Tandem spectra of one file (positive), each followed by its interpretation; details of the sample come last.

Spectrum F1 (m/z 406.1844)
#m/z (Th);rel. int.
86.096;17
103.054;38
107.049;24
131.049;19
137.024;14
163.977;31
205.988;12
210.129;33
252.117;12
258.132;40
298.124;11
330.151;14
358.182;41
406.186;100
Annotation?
Neutral losses: CH4S to 358.182. Low-mass fragments fit 107.049 C7H7O+, 103.054 C8H7+, 86.096 C5H12N+. Commonly read as 86.096 (leucine or isoleucine immonium), though other structures fit. tR 493 s.

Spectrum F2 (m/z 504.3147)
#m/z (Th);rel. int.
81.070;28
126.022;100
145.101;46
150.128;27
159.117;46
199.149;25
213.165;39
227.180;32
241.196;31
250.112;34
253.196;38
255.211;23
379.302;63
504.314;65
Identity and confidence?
Tentative composition C29H46NO4S+. Another ion of the same compound would help confirm this. tR 497 s.
Assigned peaks: 81.070 C6H9+; 126.022 C2H8NO3S+; 145.101 C11H13+; 150.128 C10H16N+; 159.117 C12H15+; 199.149 C15H19+; 213.165 C16H21+; 227.180 C17H23+; 241.196 C18H25+; 250.112 C10H20NO4S+; 253.196 C19H25+; 255.211 C19H27+; 379.302 C24H43OS+ loss of C5H3NO3; 504.314 precursor

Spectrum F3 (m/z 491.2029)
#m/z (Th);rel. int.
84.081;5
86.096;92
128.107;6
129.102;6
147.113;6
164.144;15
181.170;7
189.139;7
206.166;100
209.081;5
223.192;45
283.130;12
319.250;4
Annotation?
Low-mass fragments fit 164.144 C11H18N+, 147.113 C6H15N2O2+, 129.102 C6H13N2O+, 128.107 C7H14NO+, 86.096 C5H12N+. Commonly read as 86.096 (leucine or isoleucine immonium), though other structures fit. tR 485 s.

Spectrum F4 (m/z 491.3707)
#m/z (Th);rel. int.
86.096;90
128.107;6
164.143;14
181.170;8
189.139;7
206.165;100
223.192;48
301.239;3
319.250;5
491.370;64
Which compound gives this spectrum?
Low-mass fragments fit 164.143 C11H18N+, 128.107 C7H14NO+, 86.096 C5H12N+. Commonly read as 86.096 (leucine or isoleucine immonium), though other structures fit. tR 487 s.

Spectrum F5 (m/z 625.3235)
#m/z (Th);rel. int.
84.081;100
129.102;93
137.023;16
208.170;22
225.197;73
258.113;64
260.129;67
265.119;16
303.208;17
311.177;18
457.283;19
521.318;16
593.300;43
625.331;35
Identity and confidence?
Low-mass fragments fit 129.102 C6H13N2O+, 84.081 C5H10N+. Commonly read as 84.081 (lysine or pipecolate immonium), though other structures fit. tR 497 s.

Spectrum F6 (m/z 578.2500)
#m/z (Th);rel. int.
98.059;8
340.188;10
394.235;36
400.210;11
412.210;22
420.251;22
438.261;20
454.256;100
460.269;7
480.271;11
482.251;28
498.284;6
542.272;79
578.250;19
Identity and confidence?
Likely formula C28H42ClNO8 ([M+Na]+, ion C28H42ClNNaO8+). Another ion of the same compound would help confirm this. tR 489 s.
Assigned peaks: 98.059 C5H8NO+; 438.261 C25H37NNaO4+ loss of C3H5ClO4; 454.256 C25H37NNaO5+ loss of C3H5ClO3; 460.269 C26H38NO6+ loss of C2H4ClNaO2; 480.271 C27H39NNaO5+ loss of CH3ClO3; 498.284 C27H41NNaO6+ loss of CHClO2; 542.272 C28H41NNaO8+ loss of HCl; 578.250 precursor

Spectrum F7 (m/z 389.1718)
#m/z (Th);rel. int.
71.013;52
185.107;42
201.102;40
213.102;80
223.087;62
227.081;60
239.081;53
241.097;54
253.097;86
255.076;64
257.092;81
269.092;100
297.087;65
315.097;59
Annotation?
Reads as metal adduct ion. tR 496 s.

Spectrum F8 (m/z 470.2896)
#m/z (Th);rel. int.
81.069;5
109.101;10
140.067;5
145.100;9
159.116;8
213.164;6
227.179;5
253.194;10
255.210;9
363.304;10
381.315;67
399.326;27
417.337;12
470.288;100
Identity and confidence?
Ion formula C26H41NNaO5+; adduct and structure open. Another ion of the same compound would help confirm this. tR 487 s.

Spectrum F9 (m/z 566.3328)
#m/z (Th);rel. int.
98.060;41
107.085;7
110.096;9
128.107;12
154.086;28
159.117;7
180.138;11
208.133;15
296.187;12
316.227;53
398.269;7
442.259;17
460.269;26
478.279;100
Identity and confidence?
Likely formula C30H47NO9 ([M+H]+, ion C30H48NO9+). tR 499 s.
Assigned peaks: 98.060 C5H8NO+; 107.085 C8H11+; 110.096 C7H12N+; 128.107 C7H14NO+; 154.086 C8H12NO2+; 159.117 C12H15+; 180.138 C11H18NO+; 208.133 C12H18NO2+; 296.187 C16H26NO4+; 316.227 C20H30NO2+; 398.269 C25H36NO3+ loss of C5H12O6; 460.269 C26H38NO6+ loss of C4H10O3; 478.279 C26H40NO7+ loss of C4H8O2

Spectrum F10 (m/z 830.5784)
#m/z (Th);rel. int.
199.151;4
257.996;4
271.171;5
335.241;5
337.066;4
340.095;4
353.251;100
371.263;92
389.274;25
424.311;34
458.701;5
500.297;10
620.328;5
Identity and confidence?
Ion formula C48H80NO10+; adduct and structure open. Another ion of the same compound would help confirm this. tR 492 s.

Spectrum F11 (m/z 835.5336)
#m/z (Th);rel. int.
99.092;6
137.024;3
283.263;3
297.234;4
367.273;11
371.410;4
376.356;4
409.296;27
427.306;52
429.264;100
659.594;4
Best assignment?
[2M+Na]+ of C24H38O5; best candidate, uncertain: 7-Ketodeoxycholic acid, CC(CCC(=O)O)C1CCC2C3C(=O)CC4CC(O)CCC4(C)C3CC(O)C12C. Class: Steroids and steroid derivatives. Another ion of the same compound would help confirm this. tR 492 s.
Assigned peaks: 409.296 C24H41O5+; 427.306 C24H43O6+; 429.264 C26H37O5+

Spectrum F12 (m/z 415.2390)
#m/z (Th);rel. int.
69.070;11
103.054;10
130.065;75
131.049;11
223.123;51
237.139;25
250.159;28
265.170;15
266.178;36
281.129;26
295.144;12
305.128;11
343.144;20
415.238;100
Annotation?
Low-mass fragments fit 130.065 C9H8N+, 103.054 C8H7+, 69.070 C5H9+. Commonly read as 130.065 (indole methylene), though other structures fit. Candidate ion formulas, none certain: C27H31N2O2+ (97% of fragment height). tR 496 s.

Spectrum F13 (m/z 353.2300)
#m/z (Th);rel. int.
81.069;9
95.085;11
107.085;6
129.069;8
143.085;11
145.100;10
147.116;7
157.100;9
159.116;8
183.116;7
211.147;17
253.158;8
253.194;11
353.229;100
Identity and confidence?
Low-mass fragments fit 95.085 C7H11+, 81.069 C6H9+. tR 485 s.

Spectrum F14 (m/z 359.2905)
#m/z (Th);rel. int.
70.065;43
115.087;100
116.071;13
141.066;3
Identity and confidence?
Likely 3-hydroxytetradecanoyl ornithine, CCCCCCCCCCCC(O)CC(=O)NC(CCCN)C(=O)O or a close isomer (C19H38N2O4, [M+H]+). tR 489 s.
Assigned peaks: 70.065 C4H8N+; 115.087 C5H11N2O+; 116.071 C5H10NO2+
Ranked candidates for C19H38N2O4 [M+H]+: 0.83 3-hydroxytetradecanoyl ornithine, CCCCCCCCCCCC(O)CC(=O)NC(CCCN)C(=O)O; 0.17 other

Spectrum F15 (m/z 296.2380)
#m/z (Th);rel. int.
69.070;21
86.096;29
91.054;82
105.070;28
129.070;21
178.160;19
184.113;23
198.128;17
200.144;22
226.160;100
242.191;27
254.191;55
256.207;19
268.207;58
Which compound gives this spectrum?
Tentative composition C21H30N+. tR 500 s.
Assigned peaks: 69.070 C5H9+; 86.096 C5H12N+; 91.054 C7H7+; 105.070 C8H9+ loss of C13H21N; 129.070 C10H9+ loss of C11H21N; 178.160 C12H20N+ loss of C9H10; 184.113 C13H14N+ loss of C8H16; 198.128 C14H16N+ loss of C7H14; 200.144 C14H18N+ loss of C7H12; 226.160 C16H20N+ loss of C5H10; 242.191 C17H24N+ loss of C4H6; 254.191 C18H24N+ loss of C3H6; 256.207 C18H26N+ loss of C3H4; 268.207 C19H26N+ loss of C2H4

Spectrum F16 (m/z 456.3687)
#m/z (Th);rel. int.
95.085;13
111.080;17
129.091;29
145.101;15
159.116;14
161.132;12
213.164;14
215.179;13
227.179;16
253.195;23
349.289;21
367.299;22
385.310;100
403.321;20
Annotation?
[M+NH4]+ of C26H46O5; a weak lead is CC(O)C(O)CCC(C)C1CCC2C3C(O)CC4CC(O)CCC4(C)C3CC(O)C12C or something close to it. tR 496 s.
Assigned peaks: 95.085 C7H11+; 111.080 C7H11O+; 129.091 C7H13O2+; 145.101 C11H13+; 159.116 C12H15+; 161.132 C12H17+; 213.164 C16H21+; 215.179 C16H23+; 227.179 C17H23+; 367.299 C26H39O+ loss of H11NO4; 385.310 C26H41O2+ loss of H9NO3; 403.321 C26H43O3+ loss of 2 H2O + NH3
Ranked candidates for C26H46O5 [M+NH4]+: 0.13 CC(O)C(O)CCC(C)C1CCC2C3C(O)CC4CC(O)CCC4(C)C3CC(O)C12C; 0.06 CC(CCC(O)CCO)C1CCC2C3C(O)CC4CC(O)CCC4(C)C3CC(O)C12C; 0.81 other

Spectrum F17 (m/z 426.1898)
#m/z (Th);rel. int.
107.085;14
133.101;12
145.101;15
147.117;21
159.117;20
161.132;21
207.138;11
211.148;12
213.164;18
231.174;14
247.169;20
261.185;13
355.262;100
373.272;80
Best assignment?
Low-mass fragments fit 161.132 C12H17+, 159.117 C12H15+, 147.117 C11H15+, 145.101 C11H13+, 133.101 C10H13+, 107.085 C8H11+. tR 501 s.

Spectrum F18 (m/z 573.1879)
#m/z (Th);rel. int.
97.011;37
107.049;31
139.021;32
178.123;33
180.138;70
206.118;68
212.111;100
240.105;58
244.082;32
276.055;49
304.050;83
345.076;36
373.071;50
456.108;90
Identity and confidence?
Likely CC=C1NC(=O)C2CSSSCCC=CC(CC(=O)NC(C(C)C)C(=O)N2)OC(=O)C(C(C)C)NC1=O or a close isomer (C24H36N4O6S3, [M+H]+). tR 495 s.
Assigned peaks: 97.011 C5H5S+; 107.049 C7H7O+; 139.021 C7H7OS+; 178.123 C11H16NO+; 180.138 C11H18NO+; 206.118 C12H16NO2+; 212.111 C11H18NOS+; 240.105 C12H18NO2S+; 373.071 C15H21N2O3S3+; 456.108 C19H26N3O4S3+ loss of C5H11NO2
Ranked candidates for C24H36N4O6S3 [M+H]+: 0.71 CC=C1NC(=O)C2CSSSCCC=CC(CC(=O)NC(C(C)C)C(=O)N2)OC(=O)C(C(C)C)NC1=O; 0.29 other

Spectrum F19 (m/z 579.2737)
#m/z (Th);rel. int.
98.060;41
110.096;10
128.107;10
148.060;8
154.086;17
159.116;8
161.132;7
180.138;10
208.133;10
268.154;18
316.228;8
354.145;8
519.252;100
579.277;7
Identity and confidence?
Neutral losses: C2H4O2 to 519.252. Low-mass fragments fit 161.132 C12H17+, 159.116 C12H15+, 110.096 C7H12N+. tR 498 s.

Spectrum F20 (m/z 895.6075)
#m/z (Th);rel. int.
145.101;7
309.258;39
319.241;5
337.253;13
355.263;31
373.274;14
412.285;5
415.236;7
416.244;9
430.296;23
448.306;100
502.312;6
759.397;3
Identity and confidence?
Tentative composition C52H83N2O10+. tR 487 s.
Assigned peaks: 145.101 C11H13+; 309.258 C23H33+; 337.253 C24H33O+; 355.263 C24H35O2+; 373.274 C24H37O3+; 412.285 C26H38NO3+; 416.244 C24H34NO5+; 430.296 C26H40NO4+; 448.306 C26H42NO5+

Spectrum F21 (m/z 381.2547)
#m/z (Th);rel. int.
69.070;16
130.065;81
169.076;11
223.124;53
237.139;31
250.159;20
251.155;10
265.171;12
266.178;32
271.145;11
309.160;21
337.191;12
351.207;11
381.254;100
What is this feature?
Candidate ion formulas, none certain: C24H33N2O2+ (100% of fragment height). The first would be C24H32N2O2 as [M+H]+. If C24H33N2O2+: peaks explained: 351.207 C22H27N2O2+, 337.191 C21H25N2O2+, 309.160 C19H21N2O2+, 271.145 C16H19N2O2+, 265.171 C18H21N2+, 251.155 C17H19N2+, 250.159 C18H20N+, 237.139 C16H17N2+, 223.124 C15H15N2+, 169.076 C11H9N2+, 130.065 C9H8N+, 69.070 C5H9+. tR 489 s.

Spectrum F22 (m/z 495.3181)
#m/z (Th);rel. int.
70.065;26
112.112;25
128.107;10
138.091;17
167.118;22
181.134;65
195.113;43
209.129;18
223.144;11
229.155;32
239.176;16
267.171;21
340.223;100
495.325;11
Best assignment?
Likely formula C25H42N4O6 ([M+H]+, ion C25H43N4O6+). Another ion of the same compound would help confirm this. tR 500 s.
Assigned peaks: 70.065 C4H8N+; 112.112 C7H14N+; 128.107 C7H14NO+; 138.091 C8H12NO+; 167.118 C9H15N2O+; 181.134 C10H17N2O+; 195.113 C10H15N2O2+; 209.129 C11H17N2O2+; 223.144 C12H19N2O2+; 229.155 C11H21N2O3+; 239.176 C13H23N2O2+; 267.171 C14H23N2O3+; 340.223 C17H30N3O4+ loss of C8H13NO2

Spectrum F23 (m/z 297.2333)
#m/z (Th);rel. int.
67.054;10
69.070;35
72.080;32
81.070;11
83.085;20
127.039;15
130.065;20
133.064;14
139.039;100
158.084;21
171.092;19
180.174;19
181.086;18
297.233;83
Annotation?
Low-mass fragments fit 171.092 C11H11N2+, 130.065 C9H8N+, 83.085 C6H11+, 81.070 C6H9+, 72.080 C4H10N+, 69.070 C5H9+, 67.054 C5H7+. Commonly read as 130.065 (indole methylene), though other structures fit. tR 493 s.

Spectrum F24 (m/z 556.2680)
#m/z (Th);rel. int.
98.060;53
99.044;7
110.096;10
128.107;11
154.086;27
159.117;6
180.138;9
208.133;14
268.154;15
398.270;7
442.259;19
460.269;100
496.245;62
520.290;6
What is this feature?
[M+H]+ of C28H42ClNO8; a weak lead is Spliceostatin F, CC(=O)OC(C)C=CC(=O)NC1CC(C)C(CC=C(C)C=CC2CC(O)(CCl)CC(CC(=O)O)O2)OC1C or something close to it. tR 489 s.
Assigned peaks: 98.060 C5H8NO+; 99.044 C5H7O2+; 110.096 C7H12N+; 128.107 C7H14NO+; 154.086 C8H12NO2+; 159.117 C12H15+; 180.138 C11H18NO+; 208.133 C12H18NO2+; 268.154 C14H22NO4+; 398.270 C25H36NO3+ loss of C3H7ClO5; 442.259 C26H36NO5+ loss of C2H7ClO3; 460.269 C26H38NO6+ loss of C2H5ClO2; 496.245 C26H39ClNO6+ loss of C2H4O2; 520.290 C28H42NO8+ loss of HCl
Ranked candidates for C28H42ClNO8 [M+H]+: 0.10 Spliceostatin F, CC(=O)OC(C)C=CC(=O)NC1CC(C)C(CC=C(C)C=CC2CC(O)(CCl)CC(CC(=O)O)O2)OC1C; 0.90 other

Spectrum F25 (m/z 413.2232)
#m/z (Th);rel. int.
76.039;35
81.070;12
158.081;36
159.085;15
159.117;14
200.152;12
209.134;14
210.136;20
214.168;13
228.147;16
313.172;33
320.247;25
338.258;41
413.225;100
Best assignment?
Low-mass fragments fit 159.117 C12H15+, 158.081 C7H12NO3+, 81.070 C6H9+, 76.039 C2H6NO2+. tR 493 s.

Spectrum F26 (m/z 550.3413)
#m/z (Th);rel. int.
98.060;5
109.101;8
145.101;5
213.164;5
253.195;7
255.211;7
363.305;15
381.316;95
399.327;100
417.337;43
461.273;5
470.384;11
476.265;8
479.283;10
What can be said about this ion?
Likely formula C27H48O8S ([M+NH4]+, ion C27H52NO8S+). tR 486 s.

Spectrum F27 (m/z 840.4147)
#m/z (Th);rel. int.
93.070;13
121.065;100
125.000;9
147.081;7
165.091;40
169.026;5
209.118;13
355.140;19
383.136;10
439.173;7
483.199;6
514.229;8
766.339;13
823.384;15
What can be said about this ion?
Low-mass fragments fit 121.065 C8H9O+, 93.070 C7H9+. tR 494 s.

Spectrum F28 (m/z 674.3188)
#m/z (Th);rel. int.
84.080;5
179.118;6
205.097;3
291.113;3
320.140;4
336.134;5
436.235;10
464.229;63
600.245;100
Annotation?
Tentative composition C36H44N5O8+. tR 488 s.
Assigned peaks: 84.080 C5H10N+; 179.118 C10H15N2O+; 320.140 C19H18N3O2+; 336.134 C19H18N3O3+; 600.245 C32H34N5O7+ loss of C4H10O

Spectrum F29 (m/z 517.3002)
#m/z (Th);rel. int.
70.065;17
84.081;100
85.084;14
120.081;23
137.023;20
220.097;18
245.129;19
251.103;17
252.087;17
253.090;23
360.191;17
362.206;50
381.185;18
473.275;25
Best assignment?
Likely formula C25H42N4O6 ([M+Na]+, ion C25H42N4NaO6+). This scan alone may not settle the call. tR 501 s.
Assigned peaks: 70.065 C4H8N+; 84.081 C5H10N+; 120.081 C8H10N+; 137.023 C7H5O3+; 220.097 C12H14NO3+; 251.103 C12H15N2O4+; 252.087 C12H14NO5+; 253.090 C8H14N4NaO4+; 362.206 C17H29N3NaO4+ loss of C8H13NO2

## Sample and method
Sample origin: Burkholderia
Instrument: Orbitrap ID-X
Extract: butanol
Method: Orbitrap ID-X LC-MS/MS
Medium: 2S4G
Project: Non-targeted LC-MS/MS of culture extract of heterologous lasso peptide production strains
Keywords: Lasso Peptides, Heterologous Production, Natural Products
